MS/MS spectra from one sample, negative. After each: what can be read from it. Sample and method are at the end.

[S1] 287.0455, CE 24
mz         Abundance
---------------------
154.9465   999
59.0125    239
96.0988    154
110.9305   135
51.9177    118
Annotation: Reads as inorganic or metal-containing ion. Elutes at 15.2 min.

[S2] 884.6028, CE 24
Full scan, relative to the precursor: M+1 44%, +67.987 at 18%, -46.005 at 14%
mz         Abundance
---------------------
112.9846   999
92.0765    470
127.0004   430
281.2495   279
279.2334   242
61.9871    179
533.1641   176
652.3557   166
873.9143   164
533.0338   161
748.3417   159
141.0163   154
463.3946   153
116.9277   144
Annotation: Best ion formula, uncertain: C46H88NNaO11P-. This ion alone may not settle the call. Elutes at 15.2 min.

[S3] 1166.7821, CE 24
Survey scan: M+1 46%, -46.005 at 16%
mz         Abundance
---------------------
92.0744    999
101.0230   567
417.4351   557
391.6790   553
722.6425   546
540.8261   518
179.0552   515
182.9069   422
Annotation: Best ion formula, uncertain: C60H112NO20-. Much of the strong signal is not assigned to this ion. Elutes at 15.2 min.

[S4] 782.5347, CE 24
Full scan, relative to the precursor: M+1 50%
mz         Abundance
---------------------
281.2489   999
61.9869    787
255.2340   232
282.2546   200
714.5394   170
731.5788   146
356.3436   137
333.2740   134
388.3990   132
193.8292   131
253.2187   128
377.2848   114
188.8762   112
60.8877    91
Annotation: Best ion formula, uncertain: C41H78NNaO9P-. This ion alone may not settle the call. Elutes at 15.2 min.

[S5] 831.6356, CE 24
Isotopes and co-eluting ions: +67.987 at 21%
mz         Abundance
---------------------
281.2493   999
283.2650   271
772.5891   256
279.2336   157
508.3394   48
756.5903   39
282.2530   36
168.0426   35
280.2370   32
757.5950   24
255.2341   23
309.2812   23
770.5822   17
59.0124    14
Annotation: A weak lead: PC O-36:2, C44H86NO7P, [M+CH3COO]-. What was isolated is the M+1 isotope of that ion. Elutes at 15.3 min.

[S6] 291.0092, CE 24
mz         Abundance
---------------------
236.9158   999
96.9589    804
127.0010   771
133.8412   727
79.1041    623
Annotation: Reads as inorganic or metal-containing ion. The spectrum may be mixed. Elutes at 15.3 min.

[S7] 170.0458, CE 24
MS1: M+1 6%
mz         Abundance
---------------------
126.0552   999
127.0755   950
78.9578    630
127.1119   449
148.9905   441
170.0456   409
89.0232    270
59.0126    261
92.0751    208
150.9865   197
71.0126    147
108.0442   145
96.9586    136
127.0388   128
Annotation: Precursor loses HNCO to 127.0388, CO2 to 126.0552. No confident formula. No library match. Elutes at 15.4 min.

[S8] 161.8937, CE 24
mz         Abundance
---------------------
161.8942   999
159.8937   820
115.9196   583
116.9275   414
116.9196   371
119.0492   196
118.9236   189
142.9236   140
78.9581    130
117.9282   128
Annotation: Reads as inorganic or metal-containing ion. The spectrum may be mixed. Elutes at 16.0 min.

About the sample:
Organism or sample type: Homo sapiens
Acquired on: Thermo Q Exactive Orbitrap
Study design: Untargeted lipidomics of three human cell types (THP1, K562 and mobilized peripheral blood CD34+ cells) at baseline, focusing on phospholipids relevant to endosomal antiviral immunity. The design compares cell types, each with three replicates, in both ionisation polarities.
Material: cultured cells
Strain: THP1
Genotype: IFITM3 overexpression
This injection: group: THP1 Oe-IFITM3; chromatography: Reversed phase; ACQUITY UPLC HSS T3 (150 x 2.1mm,1.8um)
Title: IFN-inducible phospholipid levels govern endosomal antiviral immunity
